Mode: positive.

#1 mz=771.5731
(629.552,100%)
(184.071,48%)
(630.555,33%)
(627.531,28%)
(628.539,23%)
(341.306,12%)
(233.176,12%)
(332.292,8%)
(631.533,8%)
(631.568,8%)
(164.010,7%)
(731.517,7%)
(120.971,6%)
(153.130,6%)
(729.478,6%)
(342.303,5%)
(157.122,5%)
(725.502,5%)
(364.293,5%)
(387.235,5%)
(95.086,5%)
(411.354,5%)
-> Ion formula C43H81NO8P+; adduct and structure open. Class: Glycerophospholipids. What was isolated is the M+1 isotope of that ion. Confidence 0.92. It comes off at 9.6 min.

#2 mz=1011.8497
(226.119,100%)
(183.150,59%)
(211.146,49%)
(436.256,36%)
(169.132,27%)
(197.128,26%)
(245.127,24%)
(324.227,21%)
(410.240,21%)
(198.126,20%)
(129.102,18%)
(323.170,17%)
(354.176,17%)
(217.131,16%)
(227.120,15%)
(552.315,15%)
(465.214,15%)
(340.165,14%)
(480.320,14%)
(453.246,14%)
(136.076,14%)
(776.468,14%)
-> Fragments with one fitting formula: 136.076 C8H10NO+. Formula: undetermined. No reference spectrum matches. It comes off at 5.0 min.

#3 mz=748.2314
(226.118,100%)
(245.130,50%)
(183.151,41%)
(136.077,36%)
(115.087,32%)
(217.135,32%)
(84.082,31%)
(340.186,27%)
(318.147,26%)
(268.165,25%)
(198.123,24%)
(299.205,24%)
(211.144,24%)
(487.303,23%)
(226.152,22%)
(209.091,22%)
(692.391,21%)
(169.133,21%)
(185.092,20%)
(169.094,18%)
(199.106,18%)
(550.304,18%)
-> Fragments with one fitting formula: 115.087 C5H11N2O+. Formula: undetermined. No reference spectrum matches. It comes off at 4.7 min.

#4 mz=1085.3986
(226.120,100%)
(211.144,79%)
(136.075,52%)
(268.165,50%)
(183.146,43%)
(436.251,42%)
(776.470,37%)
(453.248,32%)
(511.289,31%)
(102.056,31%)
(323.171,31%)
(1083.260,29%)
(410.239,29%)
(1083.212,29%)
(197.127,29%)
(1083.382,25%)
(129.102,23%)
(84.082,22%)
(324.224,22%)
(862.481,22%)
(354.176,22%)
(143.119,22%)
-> Formula: undetermined. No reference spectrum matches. It comes off at 5.1 min.

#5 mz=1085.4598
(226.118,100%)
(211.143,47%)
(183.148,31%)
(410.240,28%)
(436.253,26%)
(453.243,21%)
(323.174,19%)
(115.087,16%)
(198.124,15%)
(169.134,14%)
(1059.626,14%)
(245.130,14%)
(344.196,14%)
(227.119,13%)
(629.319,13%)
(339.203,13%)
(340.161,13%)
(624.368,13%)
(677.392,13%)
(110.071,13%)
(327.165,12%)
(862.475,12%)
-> Fragments with one fitting formula: 169.134 C9H17N2O+, 115.087 C5H11N2O+. Formula: undetermined. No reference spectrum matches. It comes off at 4.9 min.

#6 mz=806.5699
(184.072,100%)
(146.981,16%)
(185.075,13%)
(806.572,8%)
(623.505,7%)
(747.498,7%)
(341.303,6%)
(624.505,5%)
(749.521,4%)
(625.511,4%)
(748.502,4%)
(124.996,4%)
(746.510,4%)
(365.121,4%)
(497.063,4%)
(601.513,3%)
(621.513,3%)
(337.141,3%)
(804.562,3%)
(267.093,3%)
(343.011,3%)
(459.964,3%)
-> Ion formula C46H81NO8P+; adduct and structure open. It comes off at 9.4 min.

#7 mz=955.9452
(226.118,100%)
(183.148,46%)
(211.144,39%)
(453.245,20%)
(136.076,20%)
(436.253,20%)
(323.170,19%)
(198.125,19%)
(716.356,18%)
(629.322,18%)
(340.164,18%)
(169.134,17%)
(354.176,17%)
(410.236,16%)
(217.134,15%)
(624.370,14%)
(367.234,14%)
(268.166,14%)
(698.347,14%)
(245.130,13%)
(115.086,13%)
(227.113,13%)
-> Fragments with one fitting formula: 169.134 C9H17N2O+, 136.076 C8H10NO+, 115.086 C5H11N2O+. Often a marker: 136.076 (tyrosine immonium); isomers are possible. Formula: undetermined. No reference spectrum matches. It comes off at 5.0 min.

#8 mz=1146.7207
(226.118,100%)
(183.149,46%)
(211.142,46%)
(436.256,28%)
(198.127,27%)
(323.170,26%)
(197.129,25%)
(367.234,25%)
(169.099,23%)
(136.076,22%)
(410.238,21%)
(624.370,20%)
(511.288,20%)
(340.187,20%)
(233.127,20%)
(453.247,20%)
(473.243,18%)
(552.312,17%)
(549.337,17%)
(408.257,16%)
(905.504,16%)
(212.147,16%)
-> Fragments with one fitting formula: 136.076 C8H10NO+. Often a marker: 136.076 (tyrosine immonium); isomers are possible. Formula: undetermined. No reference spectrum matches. It comes off at 5.1 min.

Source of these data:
Species: Homo sapiens
MS platform: maXis
Study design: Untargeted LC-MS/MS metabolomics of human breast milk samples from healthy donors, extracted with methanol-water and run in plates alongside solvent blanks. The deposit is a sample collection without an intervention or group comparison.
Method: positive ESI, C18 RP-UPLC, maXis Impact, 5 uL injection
Extract: methanol-water (4:1)
Material: breast milk
Clinical group: healthy
Accession: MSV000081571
